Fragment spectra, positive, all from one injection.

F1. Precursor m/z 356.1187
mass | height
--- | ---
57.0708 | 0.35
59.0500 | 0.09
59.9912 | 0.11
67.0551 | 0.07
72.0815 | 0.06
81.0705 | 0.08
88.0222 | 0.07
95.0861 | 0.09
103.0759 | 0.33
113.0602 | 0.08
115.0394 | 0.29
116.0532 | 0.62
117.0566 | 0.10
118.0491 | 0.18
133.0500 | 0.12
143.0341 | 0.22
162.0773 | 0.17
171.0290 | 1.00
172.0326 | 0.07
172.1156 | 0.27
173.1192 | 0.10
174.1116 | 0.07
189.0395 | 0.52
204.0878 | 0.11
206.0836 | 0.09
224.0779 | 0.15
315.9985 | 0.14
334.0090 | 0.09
Losses from the precursor: C5H8O4 to 224.0779. Peaks explained: 189.0395 C7H9O6+, 171.0290 C7H7O5+, 143.0341 C6H7O4+, 115.0394 C5H7O3+, 103.0759 C5H11O2+, 57.0708 C4H9+. Likely formula C12H18O11 ([M+NH4]+, ion C12H22NO11+). Elutes at 312 s.

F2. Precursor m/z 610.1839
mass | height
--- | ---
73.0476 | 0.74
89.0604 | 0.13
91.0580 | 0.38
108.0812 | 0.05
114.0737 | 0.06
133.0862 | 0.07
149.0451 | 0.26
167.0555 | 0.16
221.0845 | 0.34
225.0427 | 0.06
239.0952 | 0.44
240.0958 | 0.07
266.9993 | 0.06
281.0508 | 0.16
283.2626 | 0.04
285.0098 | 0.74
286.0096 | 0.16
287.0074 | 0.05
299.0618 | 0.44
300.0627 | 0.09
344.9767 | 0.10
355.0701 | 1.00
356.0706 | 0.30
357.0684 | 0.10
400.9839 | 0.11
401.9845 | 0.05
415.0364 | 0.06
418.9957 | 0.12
Small ions: 149.0451 C5H9O5+, 133.0862 C6H13O3+, 108.0812 C7H10N+, 89.0604 C4H9O2+. Elutes at 312 s.

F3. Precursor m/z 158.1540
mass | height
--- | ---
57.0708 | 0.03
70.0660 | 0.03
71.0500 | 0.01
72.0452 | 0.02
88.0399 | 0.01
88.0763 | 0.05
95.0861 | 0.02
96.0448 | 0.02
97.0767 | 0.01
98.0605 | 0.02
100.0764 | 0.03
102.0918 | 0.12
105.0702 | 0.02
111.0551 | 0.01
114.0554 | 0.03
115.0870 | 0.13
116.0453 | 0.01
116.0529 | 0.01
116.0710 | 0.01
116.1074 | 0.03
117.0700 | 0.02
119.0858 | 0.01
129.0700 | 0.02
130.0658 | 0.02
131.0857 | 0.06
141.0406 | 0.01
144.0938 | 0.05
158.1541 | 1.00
Losses from the precursor: C3H6 to 116.1074, C4H8 to 102.0918. Assigned ions: 116.1074 C6H14NO+, 102.0918 C5H12NO+, 100.0764 C5H10NO+, 88.0763 C4H10NO+, 70.0660 C4H8N+, 57.0708 C4H9+. Likely formula C9H19NO ([M+H]+, ion C9H20NO+). Elutes at 314 s.

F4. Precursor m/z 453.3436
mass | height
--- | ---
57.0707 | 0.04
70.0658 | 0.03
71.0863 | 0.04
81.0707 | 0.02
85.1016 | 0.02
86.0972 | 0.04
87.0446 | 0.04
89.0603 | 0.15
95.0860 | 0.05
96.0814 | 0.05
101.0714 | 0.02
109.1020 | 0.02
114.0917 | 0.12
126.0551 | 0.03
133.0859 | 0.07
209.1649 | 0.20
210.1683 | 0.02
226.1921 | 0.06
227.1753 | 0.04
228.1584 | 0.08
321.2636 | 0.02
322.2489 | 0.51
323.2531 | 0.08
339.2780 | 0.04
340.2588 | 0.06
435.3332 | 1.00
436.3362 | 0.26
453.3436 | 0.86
Losses from the precursor: H2O to 435.3332. Main product ions: 435.3332 C24H43N4O3+, 322.2489 C18H32N3O2+, 226.1921 C12H24N3O+, 209.1649 C12H21N2O+, 114.0917 C6H12NO+, 95.0860 C7H11+. Tentatively O=C1CCCCCNC(=O)CCCCCNC(=O)CCCCCNC(=O)CCCCCN1 (C24H44N4O4, [M+H]+). Elutes at 317 s.
Possible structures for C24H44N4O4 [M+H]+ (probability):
63% O=C1CCCCCNC(=O)CCCCCNC(=O)CCCCCNC(=O)CCCCCN1
37% other

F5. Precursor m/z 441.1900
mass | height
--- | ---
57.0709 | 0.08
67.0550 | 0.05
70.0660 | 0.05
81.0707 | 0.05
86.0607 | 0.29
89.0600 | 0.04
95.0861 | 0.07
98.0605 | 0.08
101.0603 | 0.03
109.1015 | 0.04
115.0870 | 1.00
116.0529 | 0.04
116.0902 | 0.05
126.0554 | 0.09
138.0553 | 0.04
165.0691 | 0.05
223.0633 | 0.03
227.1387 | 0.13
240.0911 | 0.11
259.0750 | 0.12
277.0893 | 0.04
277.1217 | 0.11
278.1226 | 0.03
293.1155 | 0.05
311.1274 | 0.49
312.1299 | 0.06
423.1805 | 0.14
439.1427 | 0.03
Losses from the precursor: H2O to 423.1805. Small ions: 126.0554 C6H8NO2+, 115.0870 C5H11N2O+, 98.0605 C5H8NO+, 95.0861 C7H11+, 86.0607 C4H8NO+. Elutes at 317 s.

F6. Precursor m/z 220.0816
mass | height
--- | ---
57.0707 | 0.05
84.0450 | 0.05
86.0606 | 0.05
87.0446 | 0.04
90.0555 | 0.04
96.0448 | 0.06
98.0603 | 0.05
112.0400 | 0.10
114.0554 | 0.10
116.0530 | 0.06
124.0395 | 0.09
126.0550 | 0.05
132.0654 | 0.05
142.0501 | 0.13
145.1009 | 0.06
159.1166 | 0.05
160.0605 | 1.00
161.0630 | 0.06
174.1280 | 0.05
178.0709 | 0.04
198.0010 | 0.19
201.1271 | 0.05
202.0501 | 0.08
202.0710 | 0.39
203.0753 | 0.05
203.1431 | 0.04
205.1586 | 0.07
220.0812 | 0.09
Losses from the precursor: H2O to 202.0710, C2H4O2 to 160.0605. Peaks explained: 202.0710 C8H12NO5+, 160.0605 C6H10NO4+, 142.0501 C6H8NO3+, 112.0400 C5H6NO2+. Likely formula C8H13NO6 ([M+H]+, ion C8H14NO6+). Elutes at 317 s.
Possible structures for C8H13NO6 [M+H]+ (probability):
18% CC(=O)NC1C(=O)OC(CO)C(O)C1O
82% other

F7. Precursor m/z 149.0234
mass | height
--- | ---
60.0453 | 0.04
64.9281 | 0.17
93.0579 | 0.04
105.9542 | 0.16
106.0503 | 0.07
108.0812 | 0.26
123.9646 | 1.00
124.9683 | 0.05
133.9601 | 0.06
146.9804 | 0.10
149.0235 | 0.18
Tentative composition C8H5O3+. Possibly formed in the source. Much of the strong signal is not assigned to this ion. Elutes at 318 s.

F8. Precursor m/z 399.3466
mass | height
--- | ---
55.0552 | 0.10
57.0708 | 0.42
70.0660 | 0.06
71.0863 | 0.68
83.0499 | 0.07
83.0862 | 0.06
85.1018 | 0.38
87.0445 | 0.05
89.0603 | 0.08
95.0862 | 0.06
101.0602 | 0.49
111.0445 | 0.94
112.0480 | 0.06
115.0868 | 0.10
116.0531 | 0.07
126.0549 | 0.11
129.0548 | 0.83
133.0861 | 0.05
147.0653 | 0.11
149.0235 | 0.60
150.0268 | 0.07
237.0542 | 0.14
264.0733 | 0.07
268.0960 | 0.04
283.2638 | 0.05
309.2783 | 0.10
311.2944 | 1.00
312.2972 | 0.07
Main product ions: 311.2944 C20H39O2+, 129.0548 C6H9O3+, 111.0445 C6H7O2+. Likely formula C24H46O4 ([M+H]+, ion C24H47O4+). Elutes at 318 s.

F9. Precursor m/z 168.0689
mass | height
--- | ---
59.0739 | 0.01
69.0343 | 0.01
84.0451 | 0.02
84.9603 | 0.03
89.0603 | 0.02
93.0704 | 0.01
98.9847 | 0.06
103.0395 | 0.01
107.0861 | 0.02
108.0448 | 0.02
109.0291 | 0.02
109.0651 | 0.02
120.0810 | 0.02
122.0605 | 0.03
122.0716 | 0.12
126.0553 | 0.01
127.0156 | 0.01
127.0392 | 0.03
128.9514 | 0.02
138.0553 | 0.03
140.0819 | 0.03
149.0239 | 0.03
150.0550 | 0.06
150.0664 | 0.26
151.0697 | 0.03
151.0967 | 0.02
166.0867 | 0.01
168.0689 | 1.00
Small ions: 107.0861 C8H11+, 93.0704 C7H9+, 89.0603 C4H9O2+. Elutes at 318 s.

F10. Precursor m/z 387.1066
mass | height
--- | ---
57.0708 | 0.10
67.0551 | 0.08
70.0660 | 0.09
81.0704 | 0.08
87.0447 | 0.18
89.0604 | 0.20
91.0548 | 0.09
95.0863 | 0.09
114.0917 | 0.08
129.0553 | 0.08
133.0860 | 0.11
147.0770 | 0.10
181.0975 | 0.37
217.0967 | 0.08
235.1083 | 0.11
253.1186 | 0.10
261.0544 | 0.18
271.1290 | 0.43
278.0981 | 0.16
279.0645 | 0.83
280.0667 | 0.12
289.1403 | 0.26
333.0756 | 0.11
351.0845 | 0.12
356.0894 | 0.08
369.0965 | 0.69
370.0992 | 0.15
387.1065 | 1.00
Losses from the precursor: H2O to 369.0965, 3 H2O to 333.0756. Small ions: 147.0770 C5H11N2O3+, 133.0860 C6H13O3+, 129.0553 C6H9O3+, 114.0917 C6H12NO+, 91.0548 C7H7+, 89.0604 C4H9O2+, 87.0447 C4H7O2+, 81.0704 C6H9+. Often a marker: 89.0604 (polyethylene glycol unit); isomers are possible. Candidate ion formulas, none certain: C12H23N2O10S+, score 0.20; C14H20N4O7P+, score 0.09. Elutes at 319 s.

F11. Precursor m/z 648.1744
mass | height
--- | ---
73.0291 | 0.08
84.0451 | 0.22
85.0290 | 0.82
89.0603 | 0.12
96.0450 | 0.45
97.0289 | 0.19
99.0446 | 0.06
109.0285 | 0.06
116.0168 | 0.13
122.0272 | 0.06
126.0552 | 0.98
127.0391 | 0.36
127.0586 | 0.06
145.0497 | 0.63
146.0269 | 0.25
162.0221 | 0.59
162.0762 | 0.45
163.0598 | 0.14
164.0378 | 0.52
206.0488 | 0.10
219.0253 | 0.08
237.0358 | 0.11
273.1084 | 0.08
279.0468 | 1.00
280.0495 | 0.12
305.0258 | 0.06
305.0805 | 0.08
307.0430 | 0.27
Small ions: 162.0762 C6H12NO4+, 145.0497 C6H9O4+, 127.0391 C6H7O3+, 126.0552 C6H8NO2+, 97.0289 C5H5O2+, 96.0450 C5H6NO+, 89.0603 C4H9O2+, 85.0290 C4H5O2+. Elutes at 320 s.

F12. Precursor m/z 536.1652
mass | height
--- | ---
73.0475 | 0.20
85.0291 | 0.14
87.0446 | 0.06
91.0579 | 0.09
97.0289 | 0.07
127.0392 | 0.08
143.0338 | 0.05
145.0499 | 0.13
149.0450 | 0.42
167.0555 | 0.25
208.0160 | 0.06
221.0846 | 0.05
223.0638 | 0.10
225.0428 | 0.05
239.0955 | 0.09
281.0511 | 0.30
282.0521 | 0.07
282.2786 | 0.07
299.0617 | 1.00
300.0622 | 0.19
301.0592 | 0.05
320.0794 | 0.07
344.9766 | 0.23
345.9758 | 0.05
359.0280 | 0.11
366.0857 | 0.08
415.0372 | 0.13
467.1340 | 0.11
Small ions: 149.0450 C5H9O5+, 145.0499 C6H9O4+, 127.0392 C6H7O3+, 97.0289 C5H5O2+, 87.0446 C4H7O2+, 85.0291 C4H5O2+. Elutes at 320 s.

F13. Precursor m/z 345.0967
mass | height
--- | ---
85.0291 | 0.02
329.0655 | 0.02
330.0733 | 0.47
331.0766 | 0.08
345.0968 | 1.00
Likely Eupatilin, COc1ccc(-c2cc(=O)c3c(O)c(OC)c(O)cc3o2)cc1OC or a close isomer (C18H16O7, [M+H]+). Class: Flavonoids. Elutes at 322 s.
Possible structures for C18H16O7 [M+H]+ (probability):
25% Eupatilin, COc1ccc(-c2cc(=O)c3c(O)c(OC)c(O)cc3o2)cc1OC
4% Cirsilineol, COc1cc(-c2cc(=O)c3c(O)c(OC)c(OC)cc3o2)ccc1O
71% other

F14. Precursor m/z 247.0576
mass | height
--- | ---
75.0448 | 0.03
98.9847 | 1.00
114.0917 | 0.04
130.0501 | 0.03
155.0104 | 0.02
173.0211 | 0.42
Fragments: 173.0211 C3H10O6P+, 98.9847 H4O4P+. [M+H]+ of C6H15O8P, probably glycero-3-phospho-(1'-glycerol), O=P(O)(OCC(O)CO)OCC(O)CO. Elutes at 322 s.
Possible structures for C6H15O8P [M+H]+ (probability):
72% glycero-3-phospho-(1'-glycerol), O=P(O)(OCC(O)CO)OCC(O)CO
4% O=P(O)(OCC(O)CO)OC(CO)CO
24% other

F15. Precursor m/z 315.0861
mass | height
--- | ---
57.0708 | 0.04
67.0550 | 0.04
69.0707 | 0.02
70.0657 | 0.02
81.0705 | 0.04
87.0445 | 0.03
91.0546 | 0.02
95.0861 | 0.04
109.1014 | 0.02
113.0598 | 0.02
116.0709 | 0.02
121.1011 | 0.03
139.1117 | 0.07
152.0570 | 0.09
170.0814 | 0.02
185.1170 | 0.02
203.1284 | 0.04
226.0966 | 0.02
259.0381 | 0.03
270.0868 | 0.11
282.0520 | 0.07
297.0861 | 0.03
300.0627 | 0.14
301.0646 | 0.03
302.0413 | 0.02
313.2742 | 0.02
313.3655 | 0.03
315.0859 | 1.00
Small ions: 170.0814 C8H12NO3+, 113.0598 C6H9O2+, 109.1014 C8H13+, 95.0861 C7H11+, 91.0546 C7H7+, 87.0445 C4H7O2+, 81.0705 C6H9+, 70.0657 C4H8N+. Elutes at 323 s.

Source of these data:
Sample origin: Streptomyces nojiriensis
Acquired on: Q Exactive HF
Study design: Culture extracts of Streptomyces nojiriensis JCM 3382 were profiled by LC-MS/MS and GNPS molecular networking to detect secondary metabolites such as nojirimycin, tambromycins, setomimycin and linearmycins. The three runs are replicate extracts of one strain with no comparison groups.
Strain: JCM 3382
Genome: CP071139
Genotype: wild type
Material: culture extract
Study: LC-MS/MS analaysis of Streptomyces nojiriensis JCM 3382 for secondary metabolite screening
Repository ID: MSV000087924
